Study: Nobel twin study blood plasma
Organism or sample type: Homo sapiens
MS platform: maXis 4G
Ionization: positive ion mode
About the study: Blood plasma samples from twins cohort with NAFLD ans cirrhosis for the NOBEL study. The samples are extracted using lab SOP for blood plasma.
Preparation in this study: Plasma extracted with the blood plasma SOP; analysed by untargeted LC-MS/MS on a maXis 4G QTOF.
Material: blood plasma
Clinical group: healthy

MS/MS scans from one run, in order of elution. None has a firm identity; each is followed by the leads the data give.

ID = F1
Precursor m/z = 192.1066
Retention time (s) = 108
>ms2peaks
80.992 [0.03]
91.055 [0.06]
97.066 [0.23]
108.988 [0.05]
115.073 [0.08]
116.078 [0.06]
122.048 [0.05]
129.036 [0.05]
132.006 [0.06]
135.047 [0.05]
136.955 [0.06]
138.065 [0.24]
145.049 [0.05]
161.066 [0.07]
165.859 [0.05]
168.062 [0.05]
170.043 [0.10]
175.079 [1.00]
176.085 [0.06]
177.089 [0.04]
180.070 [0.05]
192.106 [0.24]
Losses from the precursor: NH3 to 175.079. Composition C8H18NO2S+; not identified further. A better scan would help confirm this.

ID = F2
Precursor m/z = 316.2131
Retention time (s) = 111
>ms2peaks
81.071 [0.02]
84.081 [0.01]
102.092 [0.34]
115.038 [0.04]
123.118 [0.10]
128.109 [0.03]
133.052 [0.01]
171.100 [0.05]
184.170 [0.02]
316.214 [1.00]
Ion C16H30NO5+, likely [M+H]+ of C16H29NO5; structure open. Likely class: Fatty Acyls.
Possible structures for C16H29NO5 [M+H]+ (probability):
- COC(=O)CCC(=O)OCCN1C(C)(C)CC(O)CC1(C)C (6%)
- CC1(C)CC(OC(=O)CCCC(=O)O)CC(C)(C)N1CCO (in silico) (3%)
- COC(=O)CCC(=O)OC1CC(C)(C)N(CCO)C(C)(C)C1 (in silico) (3%)
- something else (88%)

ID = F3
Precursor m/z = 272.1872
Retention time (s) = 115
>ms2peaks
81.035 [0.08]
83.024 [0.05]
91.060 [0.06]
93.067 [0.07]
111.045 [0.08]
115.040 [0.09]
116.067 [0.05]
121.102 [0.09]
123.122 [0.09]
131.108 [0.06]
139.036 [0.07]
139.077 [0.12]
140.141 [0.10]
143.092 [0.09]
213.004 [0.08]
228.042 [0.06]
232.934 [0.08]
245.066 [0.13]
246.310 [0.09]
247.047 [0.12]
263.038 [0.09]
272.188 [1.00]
Tentative composition C14H26NO4+. A better scan would help confirm this.

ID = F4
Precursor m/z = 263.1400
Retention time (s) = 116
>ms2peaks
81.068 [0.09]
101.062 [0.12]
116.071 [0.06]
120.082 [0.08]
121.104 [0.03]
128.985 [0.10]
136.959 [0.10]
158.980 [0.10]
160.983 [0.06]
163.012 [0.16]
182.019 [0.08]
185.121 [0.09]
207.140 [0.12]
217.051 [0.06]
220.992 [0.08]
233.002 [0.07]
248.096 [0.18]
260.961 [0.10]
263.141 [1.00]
Tentative composition C14H19N2O3+. A better scan would help confirm this.

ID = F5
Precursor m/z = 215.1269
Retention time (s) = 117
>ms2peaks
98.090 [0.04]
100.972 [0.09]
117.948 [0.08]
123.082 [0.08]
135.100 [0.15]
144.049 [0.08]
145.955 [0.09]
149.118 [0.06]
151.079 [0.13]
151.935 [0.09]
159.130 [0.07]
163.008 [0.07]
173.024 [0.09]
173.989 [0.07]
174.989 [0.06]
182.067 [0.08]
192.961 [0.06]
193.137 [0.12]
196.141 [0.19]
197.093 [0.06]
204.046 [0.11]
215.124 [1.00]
By mass alone: 149.118 C7H17O3+.

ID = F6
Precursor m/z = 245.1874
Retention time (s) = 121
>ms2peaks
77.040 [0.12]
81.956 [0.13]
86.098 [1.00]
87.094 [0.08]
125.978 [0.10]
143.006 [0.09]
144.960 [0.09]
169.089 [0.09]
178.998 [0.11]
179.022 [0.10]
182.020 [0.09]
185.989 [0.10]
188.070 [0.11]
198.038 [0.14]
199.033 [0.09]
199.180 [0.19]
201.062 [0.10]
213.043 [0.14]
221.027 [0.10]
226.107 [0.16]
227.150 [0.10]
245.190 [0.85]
Tentatively Leucylleucine, CC(C)CC(N)C(=O)NC(CC(C)C)C(=O)O or a related isomer (C12H24N2O3, [M+H]+). Likely class: Carboxylic acids and derivatives. A better scan would help confirm this.
Possible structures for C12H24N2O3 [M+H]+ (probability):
- Leucylleucine, CC(C)CC(N)C(=O)NC(CC(C)C)C(=O)O (23%)
- H-Leu-Ile-OH, CCC(C)C(NC(=O)C(N)CC(C)C)C(=O)O (4%)
- H-Ile-Leu-OH, CCC(C)C(N)C(=O)NC(CC(C)C)C(=O)O (3%)
- something else (70%)

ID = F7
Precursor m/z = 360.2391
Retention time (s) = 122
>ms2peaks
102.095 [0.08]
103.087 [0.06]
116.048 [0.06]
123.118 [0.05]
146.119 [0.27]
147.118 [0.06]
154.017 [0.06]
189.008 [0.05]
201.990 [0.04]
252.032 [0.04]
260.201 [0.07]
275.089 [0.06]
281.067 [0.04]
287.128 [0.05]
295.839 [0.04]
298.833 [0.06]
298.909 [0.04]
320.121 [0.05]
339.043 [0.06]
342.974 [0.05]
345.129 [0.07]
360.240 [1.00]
By mass alone: 147.118 C11H15+, 123.118 C9H15+, 103.087 C4H11N2O+. Candidate ion formulas, none certain: C18H34NO6+ 0.09.

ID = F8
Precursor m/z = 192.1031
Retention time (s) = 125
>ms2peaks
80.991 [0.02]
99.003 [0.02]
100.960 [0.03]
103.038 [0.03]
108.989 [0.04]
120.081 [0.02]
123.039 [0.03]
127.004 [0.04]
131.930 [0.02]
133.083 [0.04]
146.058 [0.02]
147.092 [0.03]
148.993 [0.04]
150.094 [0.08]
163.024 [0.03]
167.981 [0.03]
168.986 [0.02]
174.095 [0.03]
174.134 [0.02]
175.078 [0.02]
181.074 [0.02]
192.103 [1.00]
Losses from the precursor: NH3 to 175.078. Composition C11H14NO2+; not identified further. A better scan would help confirm this.

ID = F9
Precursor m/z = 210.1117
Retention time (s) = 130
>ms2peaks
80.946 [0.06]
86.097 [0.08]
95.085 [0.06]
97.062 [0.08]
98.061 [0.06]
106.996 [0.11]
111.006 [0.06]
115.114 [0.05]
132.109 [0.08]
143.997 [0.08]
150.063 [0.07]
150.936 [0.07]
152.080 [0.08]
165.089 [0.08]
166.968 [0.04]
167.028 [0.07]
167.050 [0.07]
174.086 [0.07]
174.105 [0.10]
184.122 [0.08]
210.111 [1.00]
Tentative composition C9H17NNaO3+. A better scan would help confirm this.

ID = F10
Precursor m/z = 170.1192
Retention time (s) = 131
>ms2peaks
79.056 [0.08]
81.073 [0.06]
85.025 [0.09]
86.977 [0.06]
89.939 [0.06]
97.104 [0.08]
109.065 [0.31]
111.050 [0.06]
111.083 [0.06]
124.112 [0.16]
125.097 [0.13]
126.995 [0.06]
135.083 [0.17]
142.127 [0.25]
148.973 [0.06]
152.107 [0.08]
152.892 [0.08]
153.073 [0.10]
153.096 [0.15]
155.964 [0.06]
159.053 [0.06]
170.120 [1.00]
Losses from the precursor: H2O + NH3 to 135.083, CH3NO to 125.097, C3H9NO2 to 79.056. Tentative composition C9H16NO2+.

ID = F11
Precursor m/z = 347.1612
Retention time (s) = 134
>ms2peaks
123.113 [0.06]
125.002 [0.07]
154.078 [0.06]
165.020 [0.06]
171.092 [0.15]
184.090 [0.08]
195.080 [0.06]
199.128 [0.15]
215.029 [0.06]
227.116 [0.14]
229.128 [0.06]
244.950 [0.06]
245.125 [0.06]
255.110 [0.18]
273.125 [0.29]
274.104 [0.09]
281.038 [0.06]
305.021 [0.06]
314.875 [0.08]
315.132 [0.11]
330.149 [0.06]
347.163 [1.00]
Tentative composition C18H23N2O5+. A better scan would help confirm this.

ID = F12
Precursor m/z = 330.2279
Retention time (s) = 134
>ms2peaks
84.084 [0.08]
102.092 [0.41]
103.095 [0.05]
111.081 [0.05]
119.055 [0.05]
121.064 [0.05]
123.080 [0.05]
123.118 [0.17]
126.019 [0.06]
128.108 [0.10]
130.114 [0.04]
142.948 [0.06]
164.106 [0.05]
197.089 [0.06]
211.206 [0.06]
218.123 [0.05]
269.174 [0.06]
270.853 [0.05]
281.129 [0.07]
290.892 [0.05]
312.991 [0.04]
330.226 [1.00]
Ion C17H32NO5+, likely [M+H]+ of C17H31NO5; structure open. Likely class: Fatty Acyls. A better scan would help confirm this.
Possible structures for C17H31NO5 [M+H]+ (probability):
- CCOC(=O)CCC(=O)OC1CC(C)(C)N(CCO)C(C)(C)C1 (in silico) (16%)
- CCOC(=O)CCC(=O)OC(C)N1C(C)(C)CC(O)CC1(C)C (3%)
- something else (81%)

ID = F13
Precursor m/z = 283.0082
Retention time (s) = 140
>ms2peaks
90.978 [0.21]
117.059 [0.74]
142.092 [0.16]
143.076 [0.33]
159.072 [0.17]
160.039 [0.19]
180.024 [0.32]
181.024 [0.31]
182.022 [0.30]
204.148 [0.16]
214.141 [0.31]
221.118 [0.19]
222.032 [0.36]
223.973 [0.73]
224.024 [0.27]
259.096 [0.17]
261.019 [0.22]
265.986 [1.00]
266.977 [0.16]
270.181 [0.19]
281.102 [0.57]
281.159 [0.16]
Composition C11H12BrN2O2+; not identified further. A better scan would help confirm this. Much of the strong signal is not assigned to this ion.

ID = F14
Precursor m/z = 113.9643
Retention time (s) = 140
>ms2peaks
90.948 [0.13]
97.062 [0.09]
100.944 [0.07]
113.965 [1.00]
Likely iron adduct ion: FeC2H4NO+. A better scan would help confirm this.

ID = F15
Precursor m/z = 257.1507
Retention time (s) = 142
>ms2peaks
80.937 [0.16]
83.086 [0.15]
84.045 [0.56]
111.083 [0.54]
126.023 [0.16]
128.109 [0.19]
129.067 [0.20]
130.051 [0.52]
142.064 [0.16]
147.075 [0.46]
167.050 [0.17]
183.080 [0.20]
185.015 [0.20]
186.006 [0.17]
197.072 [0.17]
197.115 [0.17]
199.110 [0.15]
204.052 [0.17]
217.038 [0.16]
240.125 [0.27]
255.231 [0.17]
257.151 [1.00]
Losses from the precursor: NH3 to 240.125, C5H7NO3 to 128.109. Ion C12H21N2O4+, likely [M+H]+ of C12H20N2O4; structure open.

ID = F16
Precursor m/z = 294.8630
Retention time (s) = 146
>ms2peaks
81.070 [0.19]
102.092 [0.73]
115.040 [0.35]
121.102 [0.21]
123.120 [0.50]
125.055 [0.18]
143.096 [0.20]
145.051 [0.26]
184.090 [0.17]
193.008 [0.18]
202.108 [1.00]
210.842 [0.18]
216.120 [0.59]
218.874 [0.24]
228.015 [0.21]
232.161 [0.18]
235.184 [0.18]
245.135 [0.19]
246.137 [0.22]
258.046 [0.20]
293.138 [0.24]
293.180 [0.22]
No confident match or formula.

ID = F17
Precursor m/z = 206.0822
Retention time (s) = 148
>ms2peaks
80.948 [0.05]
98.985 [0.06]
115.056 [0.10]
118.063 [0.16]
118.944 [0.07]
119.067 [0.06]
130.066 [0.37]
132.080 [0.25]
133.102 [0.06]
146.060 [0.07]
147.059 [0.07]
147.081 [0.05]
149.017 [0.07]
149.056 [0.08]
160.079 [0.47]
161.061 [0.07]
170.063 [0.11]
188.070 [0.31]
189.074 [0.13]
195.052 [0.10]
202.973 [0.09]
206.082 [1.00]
Losses from the precursor: 2 H2O to 170.063, CH3NO to 161.061, C2H4O2 to 146.060. Composition C11H12NO3+; not identified further.

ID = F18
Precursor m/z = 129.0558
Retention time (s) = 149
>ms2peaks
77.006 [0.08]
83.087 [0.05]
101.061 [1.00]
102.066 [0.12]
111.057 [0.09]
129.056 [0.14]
Losses from the precursor: CO to 101.061. Composition C6H9O3+; not identified further. A better scan would help confirm this.
Possible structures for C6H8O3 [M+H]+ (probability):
- Furaneol, CC1=C(O)C(=O)C(C)O1 (7%)
- 2,5-dioxabicyclo[4.1.0]heptane-7-carbaldehyde, O=CC1C2OCCOC12 (3%)
- something else (90%)

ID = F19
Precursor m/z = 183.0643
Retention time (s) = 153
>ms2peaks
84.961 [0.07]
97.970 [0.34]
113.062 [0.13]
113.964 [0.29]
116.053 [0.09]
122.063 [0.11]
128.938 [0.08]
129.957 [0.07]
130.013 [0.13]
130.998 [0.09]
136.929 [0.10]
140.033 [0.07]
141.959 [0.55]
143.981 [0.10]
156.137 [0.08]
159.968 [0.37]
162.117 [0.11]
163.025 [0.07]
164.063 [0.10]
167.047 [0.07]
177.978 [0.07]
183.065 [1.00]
Tentative composition C9H11O4+. A better scan would help confirm this. Much of the strong signal is not assigned to this ion.

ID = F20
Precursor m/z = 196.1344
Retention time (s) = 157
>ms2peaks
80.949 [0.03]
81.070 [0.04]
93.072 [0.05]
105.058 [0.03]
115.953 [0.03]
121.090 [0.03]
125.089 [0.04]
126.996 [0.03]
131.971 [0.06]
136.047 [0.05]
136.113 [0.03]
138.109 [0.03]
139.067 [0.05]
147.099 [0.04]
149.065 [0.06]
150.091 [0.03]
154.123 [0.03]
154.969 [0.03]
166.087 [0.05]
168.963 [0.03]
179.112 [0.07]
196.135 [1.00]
Losses from the precursor: C2H2O to 154.123, C2H4O2 to 136.113. Tentative composition C11H18NO2+.

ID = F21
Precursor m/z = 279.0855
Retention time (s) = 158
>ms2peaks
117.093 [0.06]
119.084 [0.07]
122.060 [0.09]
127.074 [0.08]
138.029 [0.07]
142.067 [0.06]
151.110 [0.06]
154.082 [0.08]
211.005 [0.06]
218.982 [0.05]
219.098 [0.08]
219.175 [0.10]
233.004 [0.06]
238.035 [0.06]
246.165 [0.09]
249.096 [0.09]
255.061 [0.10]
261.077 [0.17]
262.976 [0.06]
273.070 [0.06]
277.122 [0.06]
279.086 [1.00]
Losses from the precursor: H2O to 261.077. Tentative composition C12H16NaO6+. A better scan would help confirm this.

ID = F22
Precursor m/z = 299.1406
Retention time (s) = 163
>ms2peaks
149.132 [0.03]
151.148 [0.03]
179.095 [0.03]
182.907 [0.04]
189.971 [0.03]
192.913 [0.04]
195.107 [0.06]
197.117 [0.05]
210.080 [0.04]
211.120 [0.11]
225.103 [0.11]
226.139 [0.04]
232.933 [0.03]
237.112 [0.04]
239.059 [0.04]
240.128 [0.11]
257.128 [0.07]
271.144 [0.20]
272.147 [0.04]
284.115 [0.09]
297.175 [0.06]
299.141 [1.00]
Tentative composition C17H19N2O3+.
